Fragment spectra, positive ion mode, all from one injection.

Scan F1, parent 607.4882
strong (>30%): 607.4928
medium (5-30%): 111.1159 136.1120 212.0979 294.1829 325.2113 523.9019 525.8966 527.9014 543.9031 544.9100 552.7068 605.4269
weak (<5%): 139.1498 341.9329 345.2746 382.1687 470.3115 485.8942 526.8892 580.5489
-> By mass alone: 136.1120 C9H14N+, 111.1159 C8H15+. RT 698 s.

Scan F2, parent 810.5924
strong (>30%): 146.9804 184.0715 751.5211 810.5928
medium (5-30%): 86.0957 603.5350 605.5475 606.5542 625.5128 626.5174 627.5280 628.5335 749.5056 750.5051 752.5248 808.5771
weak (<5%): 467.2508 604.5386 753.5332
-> The ion is C44H86NNaO8P+. This scan alone may not settle the call. RT 768 s.

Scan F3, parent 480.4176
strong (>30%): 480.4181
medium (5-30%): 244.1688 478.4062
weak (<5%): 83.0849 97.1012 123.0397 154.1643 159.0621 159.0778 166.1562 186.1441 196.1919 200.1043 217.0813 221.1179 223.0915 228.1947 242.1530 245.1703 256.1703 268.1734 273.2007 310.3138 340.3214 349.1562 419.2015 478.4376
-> Ranked ion formulas (unconfirmed): C33H54NO+ 0.57. If right, neutral C33H53NO, [M+H]+. Under C33H54NO+: main product ions: 256.1703 C17H22NO+, 244.1688 C16H22NO+, 242.1530 C16H20NO+, 97.1012 C7H13+, 83.0849 C6H11+. RT 754 s.

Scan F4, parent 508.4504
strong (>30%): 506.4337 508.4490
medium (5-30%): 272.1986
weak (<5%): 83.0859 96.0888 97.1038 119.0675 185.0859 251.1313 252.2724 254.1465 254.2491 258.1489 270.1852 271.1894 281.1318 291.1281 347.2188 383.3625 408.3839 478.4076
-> By mass alone: 83.0859 C6H11+. Ranked ion formulas (unconfirmed): C35H58NO+ 0.33. RT 677 s.

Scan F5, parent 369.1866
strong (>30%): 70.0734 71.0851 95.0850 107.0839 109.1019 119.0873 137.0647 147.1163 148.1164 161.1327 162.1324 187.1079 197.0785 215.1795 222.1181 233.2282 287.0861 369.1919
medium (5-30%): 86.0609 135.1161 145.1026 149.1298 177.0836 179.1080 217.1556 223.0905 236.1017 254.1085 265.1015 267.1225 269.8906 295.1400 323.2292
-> By mass alone: 161.1327 C12H17+, 147.1163 C11H15+, 135.1161 C10H15+, 95.0850 C7H11+, 71.0851 C5H11+. RT 745 s.

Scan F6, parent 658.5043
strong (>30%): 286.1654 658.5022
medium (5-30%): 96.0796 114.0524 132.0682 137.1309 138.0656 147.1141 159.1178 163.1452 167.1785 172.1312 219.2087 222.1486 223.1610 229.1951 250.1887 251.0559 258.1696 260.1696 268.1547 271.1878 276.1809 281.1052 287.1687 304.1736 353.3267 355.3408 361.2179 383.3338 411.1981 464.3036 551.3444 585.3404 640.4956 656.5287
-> Losses from the precursor: H2O to 640.4956. By mass alone: 167.1785 C12H23+, 138.0656 C6H8N3O+. RT 728 s.

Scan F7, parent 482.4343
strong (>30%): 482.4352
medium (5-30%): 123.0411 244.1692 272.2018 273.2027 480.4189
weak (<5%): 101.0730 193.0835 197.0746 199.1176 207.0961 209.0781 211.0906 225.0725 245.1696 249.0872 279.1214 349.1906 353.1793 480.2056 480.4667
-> Ranked ion formulas (unconfirmed): C33H56NO+ 0.26. RT 708 s.

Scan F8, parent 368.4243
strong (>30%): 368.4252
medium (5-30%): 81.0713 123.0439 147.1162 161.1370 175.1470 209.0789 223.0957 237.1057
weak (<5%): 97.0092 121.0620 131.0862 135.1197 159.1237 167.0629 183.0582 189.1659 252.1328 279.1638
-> Ion formula probably C25H54N+. This spectrum alone may not be enough to confirm it. RT 740 s.

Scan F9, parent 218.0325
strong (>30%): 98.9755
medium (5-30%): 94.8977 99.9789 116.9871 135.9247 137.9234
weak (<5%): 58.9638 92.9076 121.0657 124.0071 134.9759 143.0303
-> Likely inorganic or metal-containing ion. RT 814 s.

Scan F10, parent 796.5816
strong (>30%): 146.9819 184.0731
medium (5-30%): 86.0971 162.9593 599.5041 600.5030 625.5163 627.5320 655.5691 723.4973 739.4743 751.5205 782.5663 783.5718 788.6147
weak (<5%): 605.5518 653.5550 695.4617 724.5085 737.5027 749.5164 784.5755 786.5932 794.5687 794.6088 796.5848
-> Ion formula probably C45H83NO8P+. RT 773 s.
Annotated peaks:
796.5848: C45H83NO8P+ precursor
782.5663: C44H81NO8P+
723.4973: C41H72O8P+
627.5320: C41H71O4+
599.5041: C39H67O4+
184.0731: C5H15NO4P+
86.0971: C5H12N+

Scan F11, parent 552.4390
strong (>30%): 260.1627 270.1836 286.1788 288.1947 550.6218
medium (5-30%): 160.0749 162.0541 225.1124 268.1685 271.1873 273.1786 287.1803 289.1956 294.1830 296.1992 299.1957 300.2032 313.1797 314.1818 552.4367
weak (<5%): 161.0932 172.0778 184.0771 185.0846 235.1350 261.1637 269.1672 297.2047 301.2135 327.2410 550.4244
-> Ion formula probably C36H58NO3+. RT 681 s.
Annotated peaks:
552.4367: C36H58NO3+ precursor
313.1797: C20H25O3+
296.1992: C20H26NO+
288.1947: C18H26NO2+
286.1788: C18H24NO2+
270.1836: C18H24NO+
268.1685: C18H22NO+
162.0541: C9H8NO2+
160.0749: C10H10NO+
Ranked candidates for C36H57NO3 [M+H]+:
CCCCCCCCC=CCCCCCCCC(=O)OCCCCCCCCCc1cc(=O)c2ccccc2[nH]1 (in silico), p=0.14
none of these, p=0.86

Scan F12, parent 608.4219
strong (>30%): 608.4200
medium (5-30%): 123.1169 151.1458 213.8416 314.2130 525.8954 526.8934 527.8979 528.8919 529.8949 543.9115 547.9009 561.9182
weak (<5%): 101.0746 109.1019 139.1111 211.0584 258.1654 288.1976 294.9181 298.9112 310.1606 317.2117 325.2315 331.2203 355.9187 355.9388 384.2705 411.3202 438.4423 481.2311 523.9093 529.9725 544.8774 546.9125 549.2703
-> Ion formula probably C36H60NNaO3P+. This ion alone may not settle the call. RT 675 s.

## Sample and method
Source: Pseudomonas aeruginosa
Acquired on: impact
Preparation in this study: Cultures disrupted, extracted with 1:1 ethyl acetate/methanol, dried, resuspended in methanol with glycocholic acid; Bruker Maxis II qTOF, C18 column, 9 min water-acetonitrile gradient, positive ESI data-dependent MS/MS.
Medium: Soothill artificial sputum medium
Porcine gastric mucin % w/v: 0.5
Setting: static 24-well plate, 37 C
Strain: PAO1
Time: 72 h
Project: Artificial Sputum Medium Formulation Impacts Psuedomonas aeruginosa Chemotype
Tags: artificial sputum medium, ASM, Biofilm
MassIVE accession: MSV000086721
